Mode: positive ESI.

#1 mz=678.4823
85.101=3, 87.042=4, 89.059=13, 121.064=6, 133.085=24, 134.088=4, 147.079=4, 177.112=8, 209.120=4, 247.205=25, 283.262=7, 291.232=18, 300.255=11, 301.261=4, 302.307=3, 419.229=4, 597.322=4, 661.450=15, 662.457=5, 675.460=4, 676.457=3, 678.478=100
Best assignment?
Likely formula C35H64O11 ([M+NH4]+, ion C35H68NO11+). tR 6.3 min.
Chance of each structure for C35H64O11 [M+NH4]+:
  CCCCCCCCCc1ccc(OCCOCCOCCOCCOCCOCCOCCOCCOCCOCCO)cc1 0.38
  CCCCCCCCCc1ccccc1OCCOCCOCCOCCOCCOCCOCCOCCOCCOCCO 0.05
  CC(C)CCCCCCc1ccc(OCCOCCOCCOCCOCCOCCOCCOCCOCCOCCO)cc1 0.04
  CC(C)C(C)CC(C)(C)c1ccc(OCCOCCOCCOCCOCCOCCOCCOCCOCCOCCO)cc1 0.03
  none of these 0.50
Peak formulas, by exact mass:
  678.478 precursor
  661.450 C35H65O11+ (loss of NH3)
  291.232 C19H31O2+
  283.262 C18H35O2+
  247.205 C17H27O+
  209.120 C15H15N+•
  177.112 C8H17O4+
  133.085 C6H13O3+
  121.064 C8H9O+
  89.059 C4H9O2+
  85.101 C6H13+

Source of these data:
Source: Homo sapiens
Instrument: maXis
Study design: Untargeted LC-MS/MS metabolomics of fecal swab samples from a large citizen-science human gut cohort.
Material: feces
Extract: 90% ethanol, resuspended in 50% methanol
Clinical group: healthy
Title: AmericanGut3K dataset
